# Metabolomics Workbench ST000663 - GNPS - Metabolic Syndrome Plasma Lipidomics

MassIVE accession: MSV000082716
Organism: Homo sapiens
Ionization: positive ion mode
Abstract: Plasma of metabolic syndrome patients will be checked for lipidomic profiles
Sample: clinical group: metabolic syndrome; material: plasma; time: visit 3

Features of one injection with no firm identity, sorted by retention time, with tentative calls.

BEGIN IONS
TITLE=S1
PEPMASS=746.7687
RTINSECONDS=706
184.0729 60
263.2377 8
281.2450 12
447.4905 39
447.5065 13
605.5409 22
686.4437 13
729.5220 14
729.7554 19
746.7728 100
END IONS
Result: No annotation.

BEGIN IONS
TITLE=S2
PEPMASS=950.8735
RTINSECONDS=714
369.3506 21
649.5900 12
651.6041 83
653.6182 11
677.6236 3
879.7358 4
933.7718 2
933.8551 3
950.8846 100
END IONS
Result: Best ion formula, uncertain: C63H114NO4+. What was isolated is the M+2 isotope of that ion. Estimated probability 0.53.

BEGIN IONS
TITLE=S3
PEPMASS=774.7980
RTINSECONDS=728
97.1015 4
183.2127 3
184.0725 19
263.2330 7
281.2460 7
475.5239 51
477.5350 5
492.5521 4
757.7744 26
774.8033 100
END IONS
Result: Losses from the precursor: NH3 to 757.7744. Fragments with one fitting formula: 97.1015 C7H13+.

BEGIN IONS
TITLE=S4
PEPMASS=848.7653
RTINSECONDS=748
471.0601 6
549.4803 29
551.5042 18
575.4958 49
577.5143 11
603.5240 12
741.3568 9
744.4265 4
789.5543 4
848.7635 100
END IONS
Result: The ion is C53H102NO6+. This scan alone may not settle the call.

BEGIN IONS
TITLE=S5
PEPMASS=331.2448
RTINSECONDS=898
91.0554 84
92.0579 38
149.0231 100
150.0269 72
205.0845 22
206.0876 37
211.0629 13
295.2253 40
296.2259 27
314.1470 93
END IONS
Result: Losses from the precursor: 2 H2O to 295.2253.

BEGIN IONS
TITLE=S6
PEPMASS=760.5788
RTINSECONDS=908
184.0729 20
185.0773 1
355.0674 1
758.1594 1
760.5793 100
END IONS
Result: Ion C42H83NO8P+, likely [M+H]+ of C42H82NO8P; structure open. Estimated probability 0.94.
Annotated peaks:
760.5793: C42H83NO8P+ precursor
184.0729: C5H15NO4P+

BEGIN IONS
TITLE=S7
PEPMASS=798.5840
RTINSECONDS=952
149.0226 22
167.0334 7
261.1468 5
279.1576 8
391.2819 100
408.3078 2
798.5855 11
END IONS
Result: Best ion formula, uncertain: C48H80NO8+. This ion alone may not settle the call. Estimated probability 0.57.
Annotated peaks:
798.5855: C48H80NO8+ precursor
391.2819: C24H39O4+
279.1576: C16H23O4+
261.1468: C16H21O3+
167.0334: C8H7O4+
149.0226: C8H5O3+

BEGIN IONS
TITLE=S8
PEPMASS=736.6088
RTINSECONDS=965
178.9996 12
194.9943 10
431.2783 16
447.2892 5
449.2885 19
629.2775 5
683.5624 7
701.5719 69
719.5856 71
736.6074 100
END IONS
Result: Losses from the precursor: NH3 to 719.5856, H2O + NH3 to 701.5719.

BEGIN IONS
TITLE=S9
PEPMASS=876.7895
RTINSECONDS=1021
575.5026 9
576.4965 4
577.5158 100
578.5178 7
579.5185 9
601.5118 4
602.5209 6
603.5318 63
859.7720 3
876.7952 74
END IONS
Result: Best ion formula, uncertain: C55H104NO6+.

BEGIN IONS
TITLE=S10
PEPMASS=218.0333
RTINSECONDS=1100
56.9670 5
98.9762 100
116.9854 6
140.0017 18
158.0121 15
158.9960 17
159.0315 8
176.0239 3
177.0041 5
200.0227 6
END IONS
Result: Probably not a sample metabolite as such: calcium adduct ion, CaC6H12NO5+. Estimated probability 0.62.
